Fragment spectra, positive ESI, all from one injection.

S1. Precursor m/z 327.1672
71.0496: 6 <C4H7O+>
95.0490: 10 <C6H7O+>
105.0087: 6
113.9756: 6
157.8113: 7
202.0837: 45 <C10H13NNaO2+ (loss of C7H11NO)>
271.9540: 6
273.0718: 9
280.1857: 8
327.1677: 100 <C17H24N2NaO3+ precursor>
-> Tentative composition C17H24N2NaO3+. Confidence 0.72. Retention 236 s.
Chance of each structure for C17H24N2O3 [M+Na]+: COC(=O)C(Cc1ccccc1)NC(=O)C1(N)CCCCC1 0.11; none of these 0.89

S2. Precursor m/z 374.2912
70.0654: 5 <C4H8N+>
81.0697: 4 <C6H9+>
88.0756: 100 <C4H10NO+>
95.0855: 5 <C7H11+>
107.0859: 3
109.1009: 6 <C8H13+>
260.1852: 19 <C13H26NO4+ (loss of C7H14O)>
355.2637: 4
356.2674: 4
374.2888: 12 <C20H40NO5+ precursor>
-> C20H40NO5+; most likely C20H39NO5 as [M+H]+. No structure assigned. Confidence 0.81. Retention 237 s.

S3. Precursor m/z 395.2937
81.0699: 24 <C6H9+>
95.0495: 18 <C6H7O+>
95.0853: 26 <C7H11+>
119.0859: 25 <C9H11+>
123.0803: 41 <C8H11O+>
159.1165: 25 <C12H15+>
165.8176: 18
377.2299: 21
377.2793: 36
395.2950: 100 <C27H39O2+ precursor>
-> Tentative composition C27H39O2+. Confidence 0.82. Retention 240 s.
Chance of each structure for C27H38O2 [M+H]+: CC12CCC(O)CC1=CCC1C2CCC2(C)C1CC1C3CCCCC3=CC(=O)C12 0.38; CC(C)=CCCC(C)=CCC(C=C(C)CCC=C(C)C)CC1=CC(=O)C=CC1=O 0.05; none of these 0.57

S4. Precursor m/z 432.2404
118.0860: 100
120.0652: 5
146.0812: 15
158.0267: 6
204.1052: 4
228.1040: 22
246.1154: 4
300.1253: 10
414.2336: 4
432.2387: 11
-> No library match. Ranked ion formulas (unconfirmed): C21H38NO6S+ (score 0.90, explains 85%). The first would be C21H37NO6S as [M+H]+. Assuming C21H38NO6S+: fragment formulas: 300.1253 C14H22NO4S+, 228.1040 C11H18NO2S+, 158.0267 C6H8NO2S+, 146.0812 C6H12NO3+, 120.0652 C4H10NO3+, 118.0860 C5H12NO2+. Retention 240 s.

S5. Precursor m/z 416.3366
60.0810: 4 <C3H10N+>
71.0857: 3 <C5H11+>
81.0698: 2 <C6H9+>
86.0598: 2 <C4H8NO+>
91.9122: 3
102.0912: 30 <C5H12NO+>
104.1065: 3 <C5H14NO+>
109.1008: 2 <C8H13+>
133.1008: 3 <C10H13+>
416.3363: 100 <C23H46NO5+ precursor>
-> Tentative composition C23H46NO5+. A better scan would help confirm this. Confidence 0.82. Retention 241 s.

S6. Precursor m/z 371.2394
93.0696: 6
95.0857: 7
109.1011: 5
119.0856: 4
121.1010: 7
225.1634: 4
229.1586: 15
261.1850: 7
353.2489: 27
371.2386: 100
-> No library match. Formula: undetermined. Small ions: 121.1010 C9H13+, 119.0856 C9H11+, 109.1011 C8H13+, 95.0857 C7H11+, 93.0696 C7H9+. Retention 244 s.

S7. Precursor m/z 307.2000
83.0855: 6 <C6H11+>
122.0961: 42 <C8H12N+ (loss of C9H15NO3)>
126.0910: 8 <C7H12NO+ (loss of C10H15NO2)>
164.1066: 11 <C10H14NO+ (loss of C7H13NO2)>
182.1172: 100 <C10H16NO2+ (loss of C7H11NO)>
183.1205: 6
247.1804: 18 <C15H23N2O+ (loss of C2H4O2)>
289.1792: 2
307.1985: 10 <C17H27N2O3+ precursor>
-> Tentative composition C17H27N2O3+. Confidence 0.51. Retention 245 s.

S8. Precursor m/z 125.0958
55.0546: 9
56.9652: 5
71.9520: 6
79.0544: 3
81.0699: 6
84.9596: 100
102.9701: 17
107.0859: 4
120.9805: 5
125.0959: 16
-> C8H13O+; most likely C8H12O as [M+H]+. No structure assigned. Some main peaks are unassigned, so the spectrum may be mixed. Retention 248 s.

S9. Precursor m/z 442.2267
81.0699: 6 <C6H9+>
121.1010: 7 <C9H13+>
133.1014: 6 <C10H13+>
135.1166: 16 <C10H15+>
137.0597: 7 <C8H9O2+>
161.1321: 12 <C12H17+>
177.0546: 20 <C10H9O3+>
243.2101: 100 <C18H27+ (loss of C4H9NO6S)>
267.1689: 7
289.2157: 18 <C19H29O2+ (loss of C3H7NO4S)>
-> Tentative composition C22H36NO6S+. Confidence 0.65. Retention 250 s.

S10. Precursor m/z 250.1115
69.0701: 13 <C5H9+ (loss of C6H7N5S)>
134.0455: 4 <C5H4N5+ (loss of C6H12S)>
165.0225: 3
182.0491: 100 <C6H8N5S+ (loss of C5H8)>
183.0523: 3
194.0491: 15 <C7H8N5S+ (loss of C4H8)>
250.1115: 44 <C11H16N5S+ precursor>
-> Tentatively N-(3-methylbut-2-enyl)-2-methylsulfanyl-7H-purin-6-amine, CSc1nc(NCC=C(C)C)c2[nH]cnc2n1 (C11H15N5S, [M+H]+). Confidence 0.62. Retention 252 s.
Chance of each structure for C11H15N5S [M+H]+: N-(3-methylbut-2-enyl)-2-methylsulfanyl-7H-purin-6-amine, CSc1nc(NCC=C(C)C)c2[nH]cnc2n1 0.62; none of these 0.38

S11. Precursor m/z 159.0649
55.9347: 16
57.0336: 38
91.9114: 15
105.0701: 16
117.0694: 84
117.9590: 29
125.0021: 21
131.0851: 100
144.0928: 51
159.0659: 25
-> Tentative composition C7H11O4+. A better scan would help confirm this. Retention 254 s.

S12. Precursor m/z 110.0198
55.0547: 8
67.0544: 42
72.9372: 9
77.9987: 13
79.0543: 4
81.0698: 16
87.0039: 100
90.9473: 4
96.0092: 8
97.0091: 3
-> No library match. Formula: undetermined. Retention 255 s.

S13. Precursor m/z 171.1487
55.0546: 30 <C4H7+ (loss of C5H12N2O)>
72.0446: 69 <C3H6NO+ (loss of C6H13N)>
83.0855: 30 <C6H11+ (loss of C3H8N2O)>
89.0708: 88 <C3H9N2O+ (loss of C6H10)>
125.9608: 17
130.9662: 25
143.0855: 21
148.9766: 58
156.0930: 22
171.1488: 100 <C9H19N2O+ precursor>
-> C9H19N2O+; most likely C9H18N2O as [M+H]+. No structure assigned. Confidence 0.87. Retention 258 s.
Chance of each structure for C9H18N2O [M+H]+: 3-Cyclohexyl-1,1-dimethylurea, CN(C)C(=O)NC1CCCCC1 0.20; none of these 0.80

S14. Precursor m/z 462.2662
126.0217: 100 <C2H8NO3S+>
159.1167: 22 <C12H15+>
208.0636: 25 <C7H14NO4S+>
209.1318: 41 <C16H17+>
213.1632: 17 <C16H21+>
227.1432: 32 <C16H19O+>
227.1790: 18 <C17H23+>
319.2414: 51 <C24H31+ (loss of C2H9NO4S)>
337.2517: 77 <C24H33O+ (loss of C2H7NO3S)>
462.2660: 79 <C26H40NO4S+ precursor>
-> Tentative composition C26H40NO4S+. Confidence 0.64. Retention 262 s.

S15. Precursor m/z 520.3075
84.9629: 5
91.9121: 7
126.0207: 7 <C2H8NO3S+>
130.0860: 8 <C6H12NO2+>
148.0036: 100
303.7065: 7
326.7299: 6
367.3017: 6
395.2570: 12
484.2488: 27
-> C27H47NNaO5S+; most likely C27H47NO5S as [M+Na]+. No structure assigned. A better scan would help confirm this. Confidence 0.84. Retention 263 s.
Chance of each structure for C27H47NO5S [M+Na]+: CC(CCC(=O)NCCS(=O)(=O)O)C1CCC2C1(C)CCC1C3(C)CCCCC3CC(O)C12C 0.08; COC1CCC2(C)C(CCC3C2CCC2(C)C(C(C)CCC(=O)NCCS(=O)(=O)O)CCC32)C1 (in silico) 0.06; CC1CCC2(C)C(C1)CC(O)C1C2CCC2(C)C(C(C)CCC(=O)NCCS(=O)(=O)O)CCC12 0.04; CC(CCCC(=O)NCCS(=O)(=O)O)C1CCC2C3CCC4CC(O)CCC4(C)C3CCC12C (in silico) 0.04; CC(CCC(=O)NCCS(=O)(=O)O)C1CCC2C3CC(C)C4CC(O)CCC4(C)C3CCC12C 0.04; none of these 0.74

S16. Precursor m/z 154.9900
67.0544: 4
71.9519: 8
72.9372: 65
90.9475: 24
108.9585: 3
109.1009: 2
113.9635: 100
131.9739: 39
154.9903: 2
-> Likely inorganic or metal-containing ion. Confidence 0.80. Retention 263 s.

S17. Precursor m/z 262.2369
57.0702: 5 <C4H9+>
74.0601: 5 <C3H8NO+ (loss of C11H24O2)>
88.0755: 7 <C4H10NO+ (loss of C10H22O2)>
118.0861: 8 <C5H12NO2+ (loss of C9H20O)>
124.9447: 6
201.2139: 5
214.2163: 49 <C13H28NO+ (loss of CH4O2)>
262.2375: 100 <C14H32NO3+ precursor>
-> [M+H]+ of C14H31NO3; a weak lead is N,N-bis(2-hydroxyethyl)decan-1-amine oxide, CCCCCCCCCC[N+]([O-])(CCO)CCO or something close to it. Confidence 0.61. Retention 264 s.
Chance of each structure for C14H31NO3 [M+H]+: N,N-bis(2-hydroxyethyl)decan-1-amine oxide, CCCCCCCCCC[N+]([O-])(CCO)CCO 0.61; none of these 0.39

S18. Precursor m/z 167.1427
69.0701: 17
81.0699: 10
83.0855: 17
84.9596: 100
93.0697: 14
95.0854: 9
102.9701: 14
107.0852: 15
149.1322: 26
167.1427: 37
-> The ion is C11H19O+. Retention 264 s.

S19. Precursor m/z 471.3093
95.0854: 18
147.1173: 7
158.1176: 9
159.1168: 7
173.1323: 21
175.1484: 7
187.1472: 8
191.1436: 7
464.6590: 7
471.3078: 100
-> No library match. Formula: undetermined. Small ions: 173.1323 C13H17+, 159.1168 C12H15+, 158.1176 C8H16NO2+, 147.1173 C11H15+, 95.0854 C7H11+. Retention 268 s.

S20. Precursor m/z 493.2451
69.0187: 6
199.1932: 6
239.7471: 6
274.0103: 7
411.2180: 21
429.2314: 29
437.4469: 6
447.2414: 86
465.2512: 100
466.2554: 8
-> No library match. Ranked ion formulas (unconfirmed): C32H33N2O3+ (score 0.16, explains 72%). Neutral losses: CO to 465.2512, CH2O2 to 447.2414, CH2O2 + H2O to 429.2314. Retention 270 s.

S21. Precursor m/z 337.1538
81.0699: 22 <C6H9+>
123.0802: 38 <C8H11O+>
157.1009: 22 <C12H13+ (loss of C8H8N2O3)>
159.1165: 62 <C12H15+ (loss of C8H6N2O3)>
209.1321: 37 <C16H17+ (loss of C4H4N2O3)>
211.1476: 25 <C16H19+ (loss of C4H2N2O3)>
223.1478: 33 <C17H19+ (loss of C3H2N2O3)>
227.1429: 22 <C16H19O+ (loss of C4H2N2O2)>
241.1583: 22 <C17H21O+ (loss of C3N2O2)>
319.2413: 100
-> The ion is C20H21N2O3+. A better scan would help confirm this. Confidence 0.96. Retention 270 s.

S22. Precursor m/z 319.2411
121.1012: 6 <C9H13+ (loss of C15H18)>
159.1167: 12 <C12H15+ (loss of C12H16)>
185.1324: 6 <C14H17+ (loss of C10H14)>
209.1321: 16 <C16H17+ (loss of C8H14)>
211.1478: 8 <C16H19+ (loss of C8H12)>
223.1474: 14 <C17H19+ (loss of C7H12)>
237.1630: 7 <C18H21+ (loss of C6H10)>
249.1627: 5 <C19H21+ (loss of C5H10)>
263.1787: 11 <C20H23+ (loss of C4H8)>
319.2413: 100 <C24H31+ precursor>
-> Tentative composition C24H31+. Confidence 0.77. Retention 270 s.

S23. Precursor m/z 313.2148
119.0852: 85 <C9H11+ (loss of C12H18O2)>
133.1010: 74 <C10H13+ (loss of C11H16O2)>
145.1009: 37 <C11H13+ (loss of C10H16O2)>
157.1010: 47 <C12H13+ (loss of C9H16O2)>
159.1165: 31 <C12H15+ (loss of C9H14O2)>
171.1165: 83 <C13H15+ (loss of C8H14O2)>
173.1320: 17 <C13H17+ (loss of C8H12O2)>
185.1320: 31 <C14H17+ (loss of C7H12O2)>
199.1474: 27 <C15H19+ (loss of C6H10O2)>
313.2150: 100 <C21H29O2+ precursor>
-> Tentative composition C21H29O2+. Confidence 0.81. Retention 270 s.

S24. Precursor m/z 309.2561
67.0546: 10 <C5H7+>
81.0699: 15 <C6H9+>
93.0699: 7 <C7H9+>
95.0855: 13 <C7H11+>
109.0645: 7
147.1166: 14 <C11H15+ (loss of C12H18)>
199.1477: 12 <C15H19+ (loss of C8H14)>
213.1634: 7 <C16H21+ (loss of C7H12)>
287.1158: 12
309.2563: 100 <C23H33+ precursor>
-> Tentative composition C23H33+. Another ion of the same compound would help confirm this. Confidence 0.87. Retention 272 s.

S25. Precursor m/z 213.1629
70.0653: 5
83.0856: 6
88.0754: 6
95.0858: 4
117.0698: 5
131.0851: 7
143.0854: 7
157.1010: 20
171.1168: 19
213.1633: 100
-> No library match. Formula: undetermined. Neutral losses: C3H6 to 171.1168, C4H8 to 157.1010. Small ions: 171.1168 C13H15+, 157.1010 C12H13+, 143.0854 C11H11+, 131.0851 C10H11+, 117.0698 C9H9+, 95.0858 C7H11+, 83.0856 C6H11+. Retention 272 s.

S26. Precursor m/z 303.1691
124.0754: 5 <C7H10NO+ (loss of C10H13NO2)>
148.0751: 5 <C9H10NO+ (loss of C8H13NO2)>
166.0860: 19 <C9H12NO2+ (loss of C8H11NO)>
180.1012: 7 <C10H14NO2+ (loss of C7H9NO)>
230.1402: 6
243.1487: 100 <C15H19N2O+ (loss of C2H4O2)>
244.1517: 6
285.1579: 6 <C17H21N2O2+ (loss of H2O)>
303.1687: 83 <C17H23N2O3+ precursor>
-> [M+H]+ of C17H22N2O3; a weak lead is CCC1=C(C)C(=O)NC1=Cc1[nH]c(C)c(CCC(=O)O)c1C or something close to it. Likely class: Tetrapyrroles and derivatives. Confidence 0.52. Retention 273 s.
Chance of each structure for C17H22N2O3 [M+H]+: CCC1=C(C)C(=O)NC1=Cc1[nH]c(C)c(CCC(=O)O)c1C 0.29; CCC1=C(CC)C(=Cc2[nH]cc(CCC(=O)O)c2C)NC1=O 0.05; CCC1=C(C)C(=O)NC1=Cc1cc(C)c(CCCC(=O)O)[nH]1 0.04; none of these 0.62

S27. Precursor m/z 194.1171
58.0655: 21 <C3H8N+ (loss of C8H8O2)>
71.9520: 3
81.0698: 3 <C6H9+ (loss of C5H7NO2)>
107.0489: 3
111.9678: 5
133.1009: 3 <C10H13+ (loss of CH3NO2)>
135.0437: 65 <C8H7O2+ (loss of C3H9N)>
152.1068: 10 <C9H14NO+ (loss of C2H2O)>
180.1012: 8 <C10H14NO2+ (loss of CH2)>
194.1171: 100 <C11H16NO2+ precursor>
-> [M]+ of C11H16NO2; a weak lead is (4-carboxyphenyl)methyl-trimethylazanium, C[N+](C)(C)Cc1ccc(C(=O)O)cc1 or something close to it. Confidence 0.52. Retention 274 s.
Chance of each structure for C11H16NO2 [M]+: (4-carboxyphenyl)methyl-trimethylazanium, C[N+](C)(C)Cc1ccc(C(=O)O)cc1 0.48; (3-carboxyphenyl)methyl-trimethylazanium, C[N+](C)(C)Cc1cccc(C(=O)O)c1 0.06; none of these 0.46

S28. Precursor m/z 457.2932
95.0853: 25 <C7H11+>
109.1013: 10 <C8H13+>
119.0854: 20 <C9H11+>
149.1322: 18 <C11H17+>
159.1162: 10 <C12H15+>
187.1117: 25 <C13H15O+>
187.1473: 17 <C14H19+>
233.1172: 61 <C14H17O3+>
247.1330: 21 <C15H19O3+>
457.2918: 100 <C28H41O5+ precursor>
-> C28H41O5+; most likely C28H40O5 as [M+H]+. No structure assigned. Confidence 0.81. Retention 281 s.

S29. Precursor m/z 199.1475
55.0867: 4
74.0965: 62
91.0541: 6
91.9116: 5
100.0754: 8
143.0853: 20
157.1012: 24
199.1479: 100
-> The ion is C15H19+. Retention 282 s.

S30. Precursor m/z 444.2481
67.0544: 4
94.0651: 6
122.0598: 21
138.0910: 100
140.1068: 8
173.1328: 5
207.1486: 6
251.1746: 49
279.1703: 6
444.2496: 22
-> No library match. Ranked ion formulas (unconfirmed): C24H34N3O5+ (score 0.65, explains 88%). The first would be C24H33N3O5 as [M+H]+. Assuming C24H34N3O5+: assigned ions: 279.1703 C15H23N2O3+, 251.1746 C14H23N2O2+, 207.1486 C12H19N2O+, 173.1328 C13H17+, 140.1068 C8H14NO+, 138.0910 C8H12NO+, 122.0598 C7H8NO+, 94.0651 C6H8N+, 67.0544 C5H7+. Retention 283 s.

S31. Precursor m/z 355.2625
107.0852: 9 <C8H11+>
133.1008: 8 <C10H13+>
145.1007: 10 <C11H13+>
147.1166: 8 <C11H15+>
159.1165: 14 <C12H15+ (loss of C12H20O2)>
161.1319: 9 <C12H17+ (loss of C12H18O2)>
179.0335: 15
213.1633: 9 <C16H21+ (loss of C8H14O2)>
337.2509: 8 <C24H33O+ (loss of H2O)>
355.2627: 100 <C24H35O2+ precursor>
-> The ion is C24H35O2+. Confidence 0.94. Retention 284 s.

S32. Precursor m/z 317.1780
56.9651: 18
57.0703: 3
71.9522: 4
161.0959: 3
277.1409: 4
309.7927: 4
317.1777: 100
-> Tentative composition C19H26ClN2+. Another ion of the same compound would help confirm this. Retention 285 s.

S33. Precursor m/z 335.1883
203.2546: 3
317.1771: 47 <C19H26ClN2+ (loss of H2O)>
335.1877: 100 <C19H28ClN2O+ precursor>
-> Tentative composition C19H28ClN2O+. A better scan would help confirm this. Confidence 0.82. Retention 286 s.

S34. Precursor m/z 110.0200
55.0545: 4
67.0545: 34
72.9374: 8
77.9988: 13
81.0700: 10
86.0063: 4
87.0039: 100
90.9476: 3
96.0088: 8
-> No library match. Formula: undetermined. Retention 286 s.

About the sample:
Source: Mus musculus
Instrument: Q Exactive
Sample: sleep: ad libitum; material: stool; treatment: BBS (control); extract: methanol-water (1:1); method: C18 reverse phase, positive mode, Q Exactive; strain: C57BL/6N; time: necropsy; latitude and longitude as deposited: 42.06 N, 87.67 W
Project: ONR Primary - Stool
Keywords: sleep, GNPS, ONR, Stool, Metabolomics
MassIVE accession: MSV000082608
